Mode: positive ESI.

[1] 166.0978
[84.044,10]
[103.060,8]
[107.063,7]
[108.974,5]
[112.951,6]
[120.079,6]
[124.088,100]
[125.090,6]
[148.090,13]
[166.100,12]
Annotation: Ion C8H12N3O+, likely [M+H]+ of C8H11N3O; structure open. A better scan would help confirm this. Confidence 0.91. It comes off at 6.2 min.
Annotated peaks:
- m/z 84.044 C4H6NO+ (C4H6N2 lost)
- m/z 124.088 C6H10N3+ (C2H2O lost)

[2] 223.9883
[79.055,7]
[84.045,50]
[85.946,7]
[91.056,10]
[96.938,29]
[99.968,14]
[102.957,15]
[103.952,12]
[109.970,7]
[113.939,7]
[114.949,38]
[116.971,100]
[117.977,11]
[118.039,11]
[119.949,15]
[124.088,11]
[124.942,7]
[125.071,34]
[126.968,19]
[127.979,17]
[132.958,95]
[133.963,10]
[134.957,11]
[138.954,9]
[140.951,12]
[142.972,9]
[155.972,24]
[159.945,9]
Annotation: Likely inorganic or metal-containing ion. A better scan would help confirm this. Confidence 0.78. It comes off at 6.2 min.

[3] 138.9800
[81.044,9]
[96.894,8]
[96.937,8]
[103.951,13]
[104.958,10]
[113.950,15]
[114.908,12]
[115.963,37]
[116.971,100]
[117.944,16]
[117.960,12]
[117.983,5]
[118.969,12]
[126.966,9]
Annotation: Likely inorganic or metal-containing ion. A better scan would help confirm this. Confidence 0.73. It comes off at 6.3 min.

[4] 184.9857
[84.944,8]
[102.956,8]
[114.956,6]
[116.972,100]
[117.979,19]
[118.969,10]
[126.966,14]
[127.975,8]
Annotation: Likely inorganic or metal-containing ion. Confidence 0.80. It comes off at 6.3 min.

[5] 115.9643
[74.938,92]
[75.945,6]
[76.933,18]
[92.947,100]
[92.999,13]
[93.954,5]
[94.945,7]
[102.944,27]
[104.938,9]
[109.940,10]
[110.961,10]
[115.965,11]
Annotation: Likely inorganic or metal-containing ion. Confidence 0.80. It comes off at 6.3 min.

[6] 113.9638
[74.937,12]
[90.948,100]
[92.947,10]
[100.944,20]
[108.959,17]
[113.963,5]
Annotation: Likely inorganic or metal-containing ion. Confidence 0.80. It comes off at 6.4 min.

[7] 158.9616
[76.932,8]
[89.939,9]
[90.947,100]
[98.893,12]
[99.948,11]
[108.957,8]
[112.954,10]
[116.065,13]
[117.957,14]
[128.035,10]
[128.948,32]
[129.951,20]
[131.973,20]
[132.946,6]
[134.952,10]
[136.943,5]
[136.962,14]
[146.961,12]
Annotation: Likely inorganic or metal-containing ion. A better scan would help confirm this. Confidence 0.76. It comes off at 6.5 min.

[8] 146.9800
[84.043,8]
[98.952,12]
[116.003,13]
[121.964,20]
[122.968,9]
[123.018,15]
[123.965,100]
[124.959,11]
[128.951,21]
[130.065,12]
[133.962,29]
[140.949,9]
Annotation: Likely inorganic or metal-containing ion. A better scan would help confirm this. Confidence 0.69. It comes off at 6.6 min.

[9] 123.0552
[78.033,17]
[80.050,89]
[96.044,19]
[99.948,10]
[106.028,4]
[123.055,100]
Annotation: [M+H]+ of C6H6N2O, probably Nicotinamide, NC(=O)c1cccnc1. Confidence 0.86. It comes off at 6.7 min.
Candidates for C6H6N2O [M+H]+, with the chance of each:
- Nicotinamide, NC(=O)c1cccnc1 (0.86)
- not listed (0.14)
Annotated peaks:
- m/z 78.033 C5H4N+ (CH3NO lost)
- m/z 80.050 C5H6N+ (HNCO lost)
- m/z 96.044 C5H6NO+ (HCN lost)
- m/z 106.028 C6H4NO+ (NH3 lost)
- m/z 123.055 C6H7N2O+ precursor

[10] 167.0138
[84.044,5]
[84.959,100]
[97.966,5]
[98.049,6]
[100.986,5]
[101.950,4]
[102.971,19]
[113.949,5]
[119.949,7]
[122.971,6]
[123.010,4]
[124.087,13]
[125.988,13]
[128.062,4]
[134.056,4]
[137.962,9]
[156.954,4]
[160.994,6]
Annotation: Reads as calcium adduct ion (CaC5H7N2O2+). A better scan would help confirm this. Confidence 0.84. It comes off at 6.7 min.

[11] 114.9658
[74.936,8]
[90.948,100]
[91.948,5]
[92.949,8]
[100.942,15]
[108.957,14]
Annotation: Likely inorganic or metal-containing ion. Confidence 0.80. It comes off at 6.8 min.

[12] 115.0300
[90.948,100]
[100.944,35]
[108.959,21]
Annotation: Likely inorganic or metal-containing ion. Confidence 0.80. It comes off at 6.8 min.

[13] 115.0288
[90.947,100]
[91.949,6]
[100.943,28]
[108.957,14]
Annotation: Likely inorganic or metal-containing ion. Confidence 0.80. It comes off at 6.8 min.

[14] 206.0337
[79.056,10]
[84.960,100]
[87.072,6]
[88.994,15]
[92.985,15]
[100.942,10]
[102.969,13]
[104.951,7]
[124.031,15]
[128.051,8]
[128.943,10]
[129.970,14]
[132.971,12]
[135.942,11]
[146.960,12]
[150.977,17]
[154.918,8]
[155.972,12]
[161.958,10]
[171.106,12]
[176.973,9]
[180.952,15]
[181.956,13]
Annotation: Precursor loses C3H9N to 146.960. It comes off at 6.9 min.

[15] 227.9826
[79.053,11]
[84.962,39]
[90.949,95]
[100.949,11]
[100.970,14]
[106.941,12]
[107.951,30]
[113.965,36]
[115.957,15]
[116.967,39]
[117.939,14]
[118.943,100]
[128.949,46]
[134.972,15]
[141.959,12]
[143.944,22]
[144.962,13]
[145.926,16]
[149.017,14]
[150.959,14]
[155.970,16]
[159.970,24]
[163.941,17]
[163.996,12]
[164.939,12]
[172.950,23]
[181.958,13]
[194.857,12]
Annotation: Likely inorganic or metal-containing ion. A better scan would help confirm this. Confidence 0.78. It comes off at 6.9 min.

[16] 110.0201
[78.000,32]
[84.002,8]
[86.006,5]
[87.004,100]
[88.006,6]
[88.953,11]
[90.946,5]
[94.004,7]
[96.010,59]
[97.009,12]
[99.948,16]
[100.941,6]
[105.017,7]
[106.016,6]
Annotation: Reads as magnesium adduct ion (MgC2H7O2Na+). A better scan would help confirm this. Confidence 0.80. It comes off at 7.0 min.

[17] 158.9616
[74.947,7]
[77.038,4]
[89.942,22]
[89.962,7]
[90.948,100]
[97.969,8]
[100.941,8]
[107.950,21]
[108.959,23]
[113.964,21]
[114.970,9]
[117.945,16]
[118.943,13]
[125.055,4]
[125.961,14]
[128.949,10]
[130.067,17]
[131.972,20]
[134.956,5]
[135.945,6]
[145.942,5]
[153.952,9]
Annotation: Likely inorganic or metal-containing ion. Confidence 0.80. It comes off at 7.0 min.

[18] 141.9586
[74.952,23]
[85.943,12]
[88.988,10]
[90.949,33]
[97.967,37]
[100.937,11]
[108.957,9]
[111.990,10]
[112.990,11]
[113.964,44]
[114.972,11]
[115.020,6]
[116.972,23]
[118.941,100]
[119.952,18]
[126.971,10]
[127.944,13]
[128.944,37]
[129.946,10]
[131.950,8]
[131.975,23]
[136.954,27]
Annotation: Likely inorganic or metal-containing ion. A better scan would help confirm this. Confidence 0.63. It comes off at 7.0 min.

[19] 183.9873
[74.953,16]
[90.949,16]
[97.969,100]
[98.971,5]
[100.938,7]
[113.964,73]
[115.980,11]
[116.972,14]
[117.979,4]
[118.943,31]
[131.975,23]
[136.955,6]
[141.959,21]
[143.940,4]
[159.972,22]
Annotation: Likely inorganic or metal-containing ion. Confidence 0.80. It comes off at 7.0 min.

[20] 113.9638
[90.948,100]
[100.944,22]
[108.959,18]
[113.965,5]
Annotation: Reads as iron adduct ion (FeC2H4NO+). Confidence 0.96. It comes off at 7.0 min.

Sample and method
Sample origin: Mus musculus
Acquired on: maXis
Study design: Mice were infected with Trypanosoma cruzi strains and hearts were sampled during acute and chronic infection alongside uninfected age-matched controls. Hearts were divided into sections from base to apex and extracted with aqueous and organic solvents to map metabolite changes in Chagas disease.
Health: uninfected control
Material: heart tissue
Dataset: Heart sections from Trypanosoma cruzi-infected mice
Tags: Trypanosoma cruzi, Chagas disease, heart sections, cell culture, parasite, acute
